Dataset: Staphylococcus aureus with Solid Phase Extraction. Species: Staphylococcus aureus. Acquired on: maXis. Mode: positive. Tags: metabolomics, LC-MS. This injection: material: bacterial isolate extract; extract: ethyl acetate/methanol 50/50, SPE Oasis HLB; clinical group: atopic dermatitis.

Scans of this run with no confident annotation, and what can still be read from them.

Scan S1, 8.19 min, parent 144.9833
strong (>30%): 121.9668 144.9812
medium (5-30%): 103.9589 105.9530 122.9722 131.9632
Tentative composition C5H2N2NaS+. A better scan would help confirm this. Some main peaks are unassigned, so the spectrum may be mixed.

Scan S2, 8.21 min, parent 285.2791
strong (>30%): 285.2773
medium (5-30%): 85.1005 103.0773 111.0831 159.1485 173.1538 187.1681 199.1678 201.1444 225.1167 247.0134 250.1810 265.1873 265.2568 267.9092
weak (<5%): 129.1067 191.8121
Tentative composition C18H37O2+.

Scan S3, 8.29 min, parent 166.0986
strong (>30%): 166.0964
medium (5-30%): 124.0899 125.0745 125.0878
Tentative composition C8H12N3O+. A better scan would help confirm this.

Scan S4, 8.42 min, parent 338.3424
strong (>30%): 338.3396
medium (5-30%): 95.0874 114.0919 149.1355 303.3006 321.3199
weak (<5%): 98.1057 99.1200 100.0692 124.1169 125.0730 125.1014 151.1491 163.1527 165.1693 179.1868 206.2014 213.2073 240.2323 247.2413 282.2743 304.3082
Composition C22H44NO+; not identified further. A better scan would help confirm this.

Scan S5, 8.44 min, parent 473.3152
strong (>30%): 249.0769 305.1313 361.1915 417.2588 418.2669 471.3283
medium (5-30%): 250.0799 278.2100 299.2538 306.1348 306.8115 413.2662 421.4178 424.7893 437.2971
Composition C29H46O3P+; not identified further. A better scan would help confirm this.

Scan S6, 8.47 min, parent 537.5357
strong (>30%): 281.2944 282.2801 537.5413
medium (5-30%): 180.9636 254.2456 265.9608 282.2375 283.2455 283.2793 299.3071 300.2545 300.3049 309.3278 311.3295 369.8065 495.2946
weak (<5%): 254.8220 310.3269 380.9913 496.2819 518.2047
[M+H]+ of C34H68N2O2; a weak lead is N-[2-(hexadecanoylamino)ethyl]hexadecanamide, CCCCCCCCCCCCCCCC(=O)NCCNC(=O)CCCCCCCCCCCCCCC or something close to it. Class: Fatty Acyls. A better scan would help confirm this. (p = 0.63).
Peaks:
254.2456 C16H32NO+
281.2944 C18H37N2+
282.2801 C18H36NO+
299.3071 C18H39N2O+
309.3278 C20H41N2+
311.3295 C21H43O+
Structure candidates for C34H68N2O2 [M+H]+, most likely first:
N-[2-(hexadecanoylamino)ethyl]hexadecanamide, CCCCCCCCCCCCCCCC(=O)NCCNC(=O)CCCCCCCCCCCCCCC 63%
none of these 37%

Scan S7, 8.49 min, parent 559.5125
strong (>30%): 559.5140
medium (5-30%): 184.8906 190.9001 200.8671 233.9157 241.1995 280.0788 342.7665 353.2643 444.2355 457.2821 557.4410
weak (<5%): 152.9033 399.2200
Tentative composition C34H68N2NaO2+. Another ion of the same compound would help confirm this.

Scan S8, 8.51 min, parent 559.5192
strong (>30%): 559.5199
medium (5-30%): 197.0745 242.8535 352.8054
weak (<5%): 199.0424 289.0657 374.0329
Tentative composition C34H68N2NaO2+. Another ion of the same compound would help confirm this.

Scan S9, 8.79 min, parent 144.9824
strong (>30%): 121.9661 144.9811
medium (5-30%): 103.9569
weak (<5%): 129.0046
Reads as iron adduct ion (FeC3H7NO2+). A better scan would help confirm this. (p = 0.93)

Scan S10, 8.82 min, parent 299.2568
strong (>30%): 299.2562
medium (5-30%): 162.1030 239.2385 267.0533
Tentative composition C18H35O3+. A better scan would help confirm this.

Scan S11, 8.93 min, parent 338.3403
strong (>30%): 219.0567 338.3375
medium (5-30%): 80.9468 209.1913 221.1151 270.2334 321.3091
Tentative composition C22H44NO+. A better scan would help confirm this.

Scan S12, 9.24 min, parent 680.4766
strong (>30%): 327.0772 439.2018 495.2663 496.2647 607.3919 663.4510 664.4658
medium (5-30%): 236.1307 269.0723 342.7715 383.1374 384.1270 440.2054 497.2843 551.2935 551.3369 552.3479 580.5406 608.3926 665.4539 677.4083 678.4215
Tentative composition C42H67NO4P+. (p = 0.58).
Peaks:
383.1374 C22H24O4P+
439.2018 C26H32O4P+
495.2663 C30H40O4P+
496.2647 C29H39NO4P+
497.2843 C30H42O4P+
607.3919 C38H56O4P+ (C4H11N lost)
663.4510 C42H64O4P+ (NH3 lost)

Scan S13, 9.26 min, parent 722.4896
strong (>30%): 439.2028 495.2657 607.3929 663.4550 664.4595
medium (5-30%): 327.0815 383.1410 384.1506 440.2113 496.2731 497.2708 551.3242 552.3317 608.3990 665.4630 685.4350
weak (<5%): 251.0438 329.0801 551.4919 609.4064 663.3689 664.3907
Tentative composition C44H69NO5P+. (p = 0.58).
Peaks:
251.0438 C12H12O4P+
439.2028 C26H32O4P+
495.2657 C30H40O4P+
551.3242 C34H48O4P+
607.3929 C38H56O4P+
663.4550 C42H64O4P+ (C2H5NO lost)

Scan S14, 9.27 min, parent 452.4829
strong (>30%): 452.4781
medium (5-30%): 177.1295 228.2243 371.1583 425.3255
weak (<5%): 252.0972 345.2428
Tentative composition C30H62NO+. A better scan would help confirm this.

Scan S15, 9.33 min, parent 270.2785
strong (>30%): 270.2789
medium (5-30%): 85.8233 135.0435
Tentative composition C17H36NO+. A better scan would help confirm this.

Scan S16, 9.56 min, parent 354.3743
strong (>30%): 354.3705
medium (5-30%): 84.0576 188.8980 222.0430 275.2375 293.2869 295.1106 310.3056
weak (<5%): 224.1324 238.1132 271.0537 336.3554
Tentative composition C23H48NO+. A better scan would help confirm this.

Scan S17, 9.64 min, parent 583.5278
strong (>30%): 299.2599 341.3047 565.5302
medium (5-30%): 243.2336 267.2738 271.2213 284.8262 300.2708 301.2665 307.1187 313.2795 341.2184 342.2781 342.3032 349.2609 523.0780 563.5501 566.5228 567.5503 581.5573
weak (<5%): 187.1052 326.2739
Ion C36H71O5+, likely [M+H]+ of C36H70O5; structure open. (p = 0.75).
Peaks:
243.2336 C15H31O2+
299.2599 C18H35O3+
341.3047 C21H41O3+

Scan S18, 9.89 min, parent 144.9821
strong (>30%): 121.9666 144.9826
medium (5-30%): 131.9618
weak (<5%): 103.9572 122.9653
Reads as chromium adduct ion (CrC2H7NO3+). (p = 0.86)

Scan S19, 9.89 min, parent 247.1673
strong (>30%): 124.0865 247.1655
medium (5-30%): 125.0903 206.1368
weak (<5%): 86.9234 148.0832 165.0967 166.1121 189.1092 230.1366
Tentative composition C12H19N6+. A better scan would help confirm this. (p = 0.90).
Peaks:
124.0865 C6H10N3+
247.1655 C12H19N6+ (precursor)

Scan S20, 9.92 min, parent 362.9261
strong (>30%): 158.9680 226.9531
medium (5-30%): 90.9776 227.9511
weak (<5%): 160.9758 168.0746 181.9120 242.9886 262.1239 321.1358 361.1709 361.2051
Reads as inorganic or metal-containing ion. (p = 0.80)

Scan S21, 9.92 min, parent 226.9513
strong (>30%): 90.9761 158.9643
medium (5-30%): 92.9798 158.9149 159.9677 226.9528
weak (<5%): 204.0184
Reads as salt cluster ion (C3HO4F3Na3+). A better scan would help confirm this. (p = 0.95)

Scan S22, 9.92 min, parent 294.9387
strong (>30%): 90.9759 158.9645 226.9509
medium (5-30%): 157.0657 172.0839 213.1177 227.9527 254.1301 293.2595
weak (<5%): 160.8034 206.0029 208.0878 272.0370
Reads as salt cluster ion (C4O4F6Na3+). (p = 0.97)
